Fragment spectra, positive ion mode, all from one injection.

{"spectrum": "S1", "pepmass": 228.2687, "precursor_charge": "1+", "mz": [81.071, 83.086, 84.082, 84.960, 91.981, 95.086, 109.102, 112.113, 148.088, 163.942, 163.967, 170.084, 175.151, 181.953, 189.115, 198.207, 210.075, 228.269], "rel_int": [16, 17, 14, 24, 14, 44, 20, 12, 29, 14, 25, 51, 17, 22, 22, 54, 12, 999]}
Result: Best ion formula, uncertain: C15H34N+. This scan alone may not settle the call. RT 4.8 min.

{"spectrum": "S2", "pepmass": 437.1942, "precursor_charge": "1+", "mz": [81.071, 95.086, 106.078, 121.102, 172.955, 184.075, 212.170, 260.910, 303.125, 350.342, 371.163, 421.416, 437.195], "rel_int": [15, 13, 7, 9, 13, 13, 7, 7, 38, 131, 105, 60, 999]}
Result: Best ion formula, uncertain: C24H30NaO6+. This scan alone may not settle the call. RT 5.0 min.

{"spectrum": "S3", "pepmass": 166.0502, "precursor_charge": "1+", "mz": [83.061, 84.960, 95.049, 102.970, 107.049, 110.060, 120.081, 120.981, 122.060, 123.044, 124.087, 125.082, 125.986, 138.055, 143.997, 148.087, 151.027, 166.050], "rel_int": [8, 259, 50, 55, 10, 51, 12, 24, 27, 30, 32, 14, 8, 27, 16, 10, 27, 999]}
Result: Probably not a sample metabolite as such: calcium adduct ion, CaC2H12N3O3+. (p = 0.59). RT 5.0 min.

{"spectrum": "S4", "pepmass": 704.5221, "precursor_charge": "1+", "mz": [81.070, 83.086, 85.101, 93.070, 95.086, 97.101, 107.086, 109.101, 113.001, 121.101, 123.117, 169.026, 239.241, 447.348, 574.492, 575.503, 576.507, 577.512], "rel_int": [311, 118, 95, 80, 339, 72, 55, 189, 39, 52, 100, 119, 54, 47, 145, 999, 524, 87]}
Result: C38H75NO8P+; most likely C38H71O8P as [M+NH4]+. No structure assigned. (p = 0.97). RT 5.1 min.
Candidates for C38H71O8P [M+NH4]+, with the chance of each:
CCCCCC=CCC=CCCCCCCCC(=O)OC(COC(=O)CCCCCCCCCCCCCCC)COP(=O)(O)OC, p=0.30
CCCCCC=CCC=CCCCCCCCC(=O)OCC(COP(=O)(O)OC)OC(=O)CCCCCCCCCCCCCCC (in silico), p=0.04
none of these, p=0.66
Fragment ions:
575.503: C37H67O4+
169.026: C4H10O5P+
123.117: C9H15+
121.101: C9H13+
109.101: C8H13+
107.086: C8H11+
97.101: C7H13+
95.086: C7H11+
93.070: C7H9+
85.101: C6H13+
83.086: C6H11+
81.070: C6H9+

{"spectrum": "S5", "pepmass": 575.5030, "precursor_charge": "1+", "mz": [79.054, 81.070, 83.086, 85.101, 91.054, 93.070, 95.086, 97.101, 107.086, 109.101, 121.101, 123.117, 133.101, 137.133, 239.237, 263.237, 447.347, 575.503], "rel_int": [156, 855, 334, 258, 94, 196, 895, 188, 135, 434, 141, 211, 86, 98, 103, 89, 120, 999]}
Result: Best ion formula, uncertain: C37H67O4+. RT 5.2 min.
Fragment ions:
575.503: C37H67O4+ (precursor)
447.347: C28H47O4+
263.237: C18H31O+
239.237: C16H31O+
137.133: C10H17+
133.101: C10H13+
123.117: C9H15+
121.101: C9H13+
109.101: C8H13+
107.086: C8H11+
97.101: C7H13+
95.086: C7H11+
93.070: C7H9+
91.054: C7H7+
85.101: C6H13+
83.086: C6H11+
81.070: C6H9+
79.054: C6H7+

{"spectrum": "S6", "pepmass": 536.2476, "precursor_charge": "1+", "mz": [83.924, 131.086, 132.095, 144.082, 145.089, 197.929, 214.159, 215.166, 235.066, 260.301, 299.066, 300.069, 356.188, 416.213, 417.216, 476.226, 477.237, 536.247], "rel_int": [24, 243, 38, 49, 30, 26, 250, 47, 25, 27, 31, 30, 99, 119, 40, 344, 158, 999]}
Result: Neutral losses: C2H4O2 to 476.226. By mass alone: 144.082 C10H10N+, 131.086 C10H11+. RT 4.7 min.

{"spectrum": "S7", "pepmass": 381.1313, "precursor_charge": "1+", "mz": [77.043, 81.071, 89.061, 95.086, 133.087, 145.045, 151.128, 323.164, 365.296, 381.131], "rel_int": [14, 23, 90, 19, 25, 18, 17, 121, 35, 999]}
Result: Best ion formula, uncertain: C20H22NaO6+. RT 5.0 min.

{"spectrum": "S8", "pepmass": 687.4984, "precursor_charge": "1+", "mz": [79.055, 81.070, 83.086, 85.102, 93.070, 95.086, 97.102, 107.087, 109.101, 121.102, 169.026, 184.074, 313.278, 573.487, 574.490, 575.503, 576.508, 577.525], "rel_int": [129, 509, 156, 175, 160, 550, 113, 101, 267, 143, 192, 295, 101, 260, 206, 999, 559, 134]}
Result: C38H72O8P+; most likely C38H71O8P as [M+H]+. No structure assigned. Likely class: Glycerophospholipids. (p = 0.81). RT 5.0 min.
Candidates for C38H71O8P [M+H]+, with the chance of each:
CCCCCC=CCC=CCCCCCCCC(=O)OC(COC(=O)CCCCCCCCCCCCCCC)COP(=O)(O)OC, p=0.21
CCCCCCCC=CCCCCCCCC(=O)OCC(COP(=O)(O)OC)OC(=O)CCCCCCCC=CCCCCCCC, p=0.05
none of these, p=0.74
Fragment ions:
575.503: C37H67O4+
573.487: C37H65O4+
184.074: C9H12O4+•
169.026: C4H10O5P+
109.101: C8H13+
97.102: C7H13+
95.086: C7H11+
93.070: C7H9+
85.102: C6H13+
83.086: C6H11+
81.070: C6H9+
79.055: C6H7+

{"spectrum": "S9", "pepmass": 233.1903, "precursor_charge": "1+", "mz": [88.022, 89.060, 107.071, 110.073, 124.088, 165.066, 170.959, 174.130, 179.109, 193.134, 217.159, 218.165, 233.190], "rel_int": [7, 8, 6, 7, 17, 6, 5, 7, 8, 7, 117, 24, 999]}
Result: Best ion formula, uncertain: C16H25O+. (p = 0.52). RT 5.0 min.
Candidates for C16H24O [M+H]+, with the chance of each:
1-(3,5-ditert-butylphenyl)ethanone, CC(=O)c1cc(C(C)(C)C)cc(C(C)(C)C)c1, p=0.17
none of these, p=0.83
Fragment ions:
233.190: C16H25O+ (precursor)
217.159: C15H21O+ (CH4 lost)

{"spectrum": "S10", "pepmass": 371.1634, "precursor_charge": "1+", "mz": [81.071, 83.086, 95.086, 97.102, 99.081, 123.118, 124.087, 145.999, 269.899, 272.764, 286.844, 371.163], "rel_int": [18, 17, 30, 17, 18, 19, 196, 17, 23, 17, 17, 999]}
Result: Candidate ion formulas, none certain: C20H24ClN4O+ (70% of fragment height). If right, neutral C20H23ClN4O, [M+H]+. Under C20H24ClN4O+: fragments: 124.087 C6H10N3+, 123.118 C9H15+, 99.081 C6H11O+, 97.102 C7H13+, 95.086 C7H11+, 83.086 C6H11+, 81.071 C6H9+. RT 5.1 min.

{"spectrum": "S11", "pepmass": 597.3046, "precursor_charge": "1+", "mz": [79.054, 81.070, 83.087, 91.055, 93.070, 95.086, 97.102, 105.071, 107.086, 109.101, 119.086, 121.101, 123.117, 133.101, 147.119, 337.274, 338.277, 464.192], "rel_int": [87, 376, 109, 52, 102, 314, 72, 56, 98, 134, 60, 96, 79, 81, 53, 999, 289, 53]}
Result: A weak lead: LPI 18:2, C27H49O12P, [M+H]+. (p = 0.65). RT 4.9 min.
Fragment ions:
337.274: C21H37O3+
133.101: C10H13+
123.117: C9H15+
121.101: C9H13+
119.086: C9H11+
109.101: C8H13+
107.086: C8H11+
95.086: C7H11+
93.070: C7H9+
91.055: C7H7+
81.070: C6H9+
79.054: C6H7+

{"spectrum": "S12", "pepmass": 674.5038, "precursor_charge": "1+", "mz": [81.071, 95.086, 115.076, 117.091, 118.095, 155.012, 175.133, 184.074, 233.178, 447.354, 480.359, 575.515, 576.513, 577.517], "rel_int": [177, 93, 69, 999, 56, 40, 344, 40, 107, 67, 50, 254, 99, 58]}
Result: [M+NH4]+ of C33H68O12; a weak lead is PPG (11), CC(O)COC(C)COC(C)COC(C)COC(C)COC(C)COC(C)COC(C)COC(C)COC(C)COC(C)CO or something close to it. Likely class: Organooxygen compounds. (p = 0.66). RT 4.7 min.
Candidates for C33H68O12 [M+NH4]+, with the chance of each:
PPG (11), CC(O)COC(C)COC(C)COC(C)COC(C)COC(C)COC(C)COC(C)COC(C)COC(C)COC(C)CO, p=0.44
none of these, p=0.56
Fragment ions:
233.178: C15H23NO+•
175.133: C9H19O3+
117.091: C6H13O2+
95.086: C7H11+
81.071: C6H9+

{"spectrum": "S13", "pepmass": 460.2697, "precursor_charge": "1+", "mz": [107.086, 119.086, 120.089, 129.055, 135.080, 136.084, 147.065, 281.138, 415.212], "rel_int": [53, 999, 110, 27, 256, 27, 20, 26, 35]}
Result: Best ion formula, uncertain: C26H38NO6+. This scan alone may not settle the call. (p = 0.79). RT 4.8 min.
Fragment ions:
135.080: C9H11O+
119.086: C9H11+
107.086: C8H11+

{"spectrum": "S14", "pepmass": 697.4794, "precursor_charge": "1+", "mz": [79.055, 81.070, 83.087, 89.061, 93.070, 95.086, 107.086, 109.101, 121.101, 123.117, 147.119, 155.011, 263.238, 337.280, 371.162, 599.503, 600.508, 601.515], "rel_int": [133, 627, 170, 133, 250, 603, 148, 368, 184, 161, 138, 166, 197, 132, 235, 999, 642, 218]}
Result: A weak lead: PA 36:4, C39H69O8P, [M+H]+. (p = 0.57). RT 5.1 min.
Fragment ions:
599.503: C39H67O4+ (H3PO4 lost)
371.162: C18H28O6P+
263.238: C18H31O+
155.011: C3H8O5P+
123.117: C9H15+
121.101: C9H13+
109.101: C8H13+
107.086: C8H11+
95.086: C7H11+
93.070: C7H9+
83.087: C6H11+
81.070: C6H9+
79.055: C6H7+

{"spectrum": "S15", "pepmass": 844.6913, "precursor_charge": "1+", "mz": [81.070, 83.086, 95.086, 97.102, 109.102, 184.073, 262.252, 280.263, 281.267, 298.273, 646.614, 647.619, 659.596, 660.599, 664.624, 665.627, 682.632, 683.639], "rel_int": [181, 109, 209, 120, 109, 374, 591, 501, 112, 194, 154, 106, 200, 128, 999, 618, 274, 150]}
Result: By mass alone: 97.102 C7H13+, 95.086 C7H11+, 83.086 C6H11+, 81.070 C6H9+. RT 5.1 min.

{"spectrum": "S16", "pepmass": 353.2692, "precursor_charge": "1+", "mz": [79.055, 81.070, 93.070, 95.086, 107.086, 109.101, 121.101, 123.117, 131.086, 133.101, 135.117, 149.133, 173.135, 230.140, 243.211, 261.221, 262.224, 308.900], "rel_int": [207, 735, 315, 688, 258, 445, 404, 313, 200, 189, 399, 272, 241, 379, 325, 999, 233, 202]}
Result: A weak lead: MG 18:3, C21H36O4, [M+H]+. (p = 0.56). RT 5.0 min.
Fragment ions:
261.221: C18H29O+ (C3H8O3 lost)
243.211: C18H27+
149.133: C11H17+
135.117: C10H15+
133.101: C10H13+
131.086: C10H11+
123.117: C9H15+
121.101: C9H13+
109.101: C8H13+
107.086: C8H11+
95.086: C7H11+
93.070: C7H9+
81.070: C6H9+
79.055: C6H7+

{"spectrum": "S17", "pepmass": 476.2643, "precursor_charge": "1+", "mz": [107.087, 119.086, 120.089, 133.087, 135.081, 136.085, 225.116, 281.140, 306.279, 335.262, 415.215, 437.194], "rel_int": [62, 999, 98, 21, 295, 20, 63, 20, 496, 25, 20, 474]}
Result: Best ion formula, uncertain: C26H38NO7+. (p = 0.51). RT 4.9 min.
Fragment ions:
135.081: C9H11O+
119.086: C9H11+
107.087: C8H11+

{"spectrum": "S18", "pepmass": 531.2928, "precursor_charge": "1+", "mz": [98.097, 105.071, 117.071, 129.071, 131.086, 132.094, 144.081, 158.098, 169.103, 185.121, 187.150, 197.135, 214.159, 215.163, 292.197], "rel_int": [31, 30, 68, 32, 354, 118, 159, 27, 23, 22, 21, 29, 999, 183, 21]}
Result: By mass alone: 144.081 C10H10N+, 131.086 C10H11+. RT 4.7 min.

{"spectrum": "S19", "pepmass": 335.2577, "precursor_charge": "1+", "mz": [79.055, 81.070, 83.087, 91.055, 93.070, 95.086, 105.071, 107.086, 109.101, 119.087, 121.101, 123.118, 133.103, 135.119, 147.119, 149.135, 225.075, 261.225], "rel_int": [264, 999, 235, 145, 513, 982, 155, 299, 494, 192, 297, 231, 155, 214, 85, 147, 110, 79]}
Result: Candidate ion formulas, none certain: C21H35O3+ (57% of fragment height). Under C21H35O3+: main product ions: 121.101 C9H13+, 109.101 C8H13+, 107.086 C8H11+, 95.086 C7H11+, 93.070 C7H9+, 91.055 C7H7+, 83.087 C6H11+, 81.070 C6H9+, 79.055 C6H7+. RT 5.1 min.

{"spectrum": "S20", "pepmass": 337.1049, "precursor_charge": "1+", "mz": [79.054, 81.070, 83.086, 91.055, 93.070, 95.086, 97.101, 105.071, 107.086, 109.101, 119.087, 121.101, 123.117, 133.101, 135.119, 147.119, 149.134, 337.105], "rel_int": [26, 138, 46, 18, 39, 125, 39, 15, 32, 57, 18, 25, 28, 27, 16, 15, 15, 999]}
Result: C18H18NaO5+; most likely C18H18O5 as [M+Na]+. No structure assigned. (p = 0.74). RT 5.0 min.
Fragment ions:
337.105: C18H18NaO5+ (precursor)
133.101: C10H13+
121.101: C9H13+
109.101: C8H13+
107.086: C8H11+
97.101: C7H13+
95.086: C7H11+
93.070: C7H9+
83.086: C6H11+
81.070: C6H9+
79.054: C6H7+

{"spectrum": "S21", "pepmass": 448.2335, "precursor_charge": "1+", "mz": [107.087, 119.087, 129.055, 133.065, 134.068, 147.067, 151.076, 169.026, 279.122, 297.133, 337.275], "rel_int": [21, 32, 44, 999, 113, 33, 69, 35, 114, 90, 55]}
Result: C24H34NO7+; most likely C24H30O7 as [M+NH4]+. No structure assigned. Likely class: Benzene and substituted derivatives. (p = 0.89). RT 4.8 min.
Fragment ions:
297.133: C15H21O6+
279.122: C15H19O5+
151.076: C9H11O2+
133.065: C9H9O+
129.055: C6H9O3+

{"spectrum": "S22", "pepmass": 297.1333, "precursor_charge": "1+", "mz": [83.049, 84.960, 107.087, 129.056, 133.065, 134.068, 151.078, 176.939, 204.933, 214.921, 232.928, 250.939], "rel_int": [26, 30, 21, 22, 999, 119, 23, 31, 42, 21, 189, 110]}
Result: C15H21O6+; most likely C15H20O6 as [M+H]+. No structure assigned. (p = 0.87). RT 4.7 min.
Fragment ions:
133.065: C9H9O+

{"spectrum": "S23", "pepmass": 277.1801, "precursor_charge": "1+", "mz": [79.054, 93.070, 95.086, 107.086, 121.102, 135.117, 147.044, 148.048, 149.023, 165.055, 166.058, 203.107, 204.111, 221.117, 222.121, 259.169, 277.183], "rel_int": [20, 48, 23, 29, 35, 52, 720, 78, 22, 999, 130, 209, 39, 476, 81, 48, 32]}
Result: [M+H]+ of C17H24O3; best candidate, uncertain: 3,5-Di-tert-butyl-4-hydroxycinnamic acid, (E)-, CC(C)(C)c1cc(C=CC(=O)O)cc(C(C)(C)C)c1O. Likely class: Cinnamic acids and derivatives. (p = 0.69). RT 5.1 min.
Candidates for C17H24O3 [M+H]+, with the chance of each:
3,5-Di-tert-butyl-4-hydroxycinnamic acid, (E)-, CC(C)(C)c1cc(C=CC(=O)O)cc(C(C)(C)C)c1O, p=0.69
6,8-ditert-butyl-2-hydroxy-2,3-dihydrochromen-4-one, CC(C)(C)c1cc2c(c(C(C)(C)C)c1)OC(O)CC2=O, p=0.04
none of these, p=0.27
Fragment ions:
277.183: C17H25O3+ (precursor)
259.169: C17H23O2+ (H2O lost)
221.117: C13H17O3+ (C4H8 lost)
203.107: C13H15O2+ (C4H10O lost)
165.055: C9H9O3+
147.044: C9H7O2+
135.117: C10H15+
93.070: C7H9+

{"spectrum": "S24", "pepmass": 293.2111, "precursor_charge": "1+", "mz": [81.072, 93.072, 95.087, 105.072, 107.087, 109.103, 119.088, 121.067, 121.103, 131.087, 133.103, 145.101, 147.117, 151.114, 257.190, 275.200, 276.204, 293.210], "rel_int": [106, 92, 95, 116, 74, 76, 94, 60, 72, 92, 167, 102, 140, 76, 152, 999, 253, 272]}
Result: C18H29O3+; most likely C18H28O3 as [M+H]+. No structure assigned. Likely class: Fatty Acyls. This scan alone may not settle the call. (p = 0.78). RT 5.0 min.
Candidates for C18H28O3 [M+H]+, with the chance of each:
12,13(S)-EOTrE, CCC=CCC1OC1=CC=CCCCCCCCC(=O)O, p=0.06
FA 18:4+1O, CCC=CCC1C(=O)C=CC1CCCCCCCC(=O)O, p=0.06
8-[5-[(E)-hex-1-enyl]furan-2-yl]octanoic acid, CCCCC=Cc1ccc(CCCCCCCC(=O)O)o1, p=0.05
none of these, p=0.83
Fragment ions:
293.210: C18H29O3+ (precursor)
275.200: C18H27O2+ (H2O lost)
257.190: C18H25O+ (2 H2O lost)
147.117: C11H15+
145.101: C11H13+

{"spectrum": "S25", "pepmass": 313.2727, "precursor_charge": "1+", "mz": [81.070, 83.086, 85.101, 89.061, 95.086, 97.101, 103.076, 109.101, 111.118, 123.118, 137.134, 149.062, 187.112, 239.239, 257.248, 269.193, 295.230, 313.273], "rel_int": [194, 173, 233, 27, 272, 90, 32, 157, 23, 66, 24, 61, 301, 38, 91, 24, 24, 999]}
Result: Ion formula C19H37O3+; adduct and structure open. May be an in-source fragment. (p = 1.00). RT 5.1 min.
Fragment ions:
313.273: C19H37O3+ (precursor)
257.248: C16H33O2+ (C3H4O lost)
111.118: C8H15+
109.101: C8H13+
103.076: C5H11O2+
97.101: C7H13+
95.086: C7H11+
85.101: C6H13+
83.086: C6H11+
81.070: C6H9+

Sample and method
Species: Zea mays
Instrument: Q-Exactive
Study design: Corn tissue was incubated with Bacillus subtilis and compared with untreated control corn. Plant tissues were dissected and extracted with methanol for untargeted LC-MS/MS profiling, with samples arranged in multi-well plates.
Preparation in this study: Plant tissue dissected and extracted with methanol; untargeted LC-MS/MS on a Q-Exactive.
Treatment: untreated control
Extract: methanol
Material: corn plant tissue
Project: Corn-Bacillus Interaction V
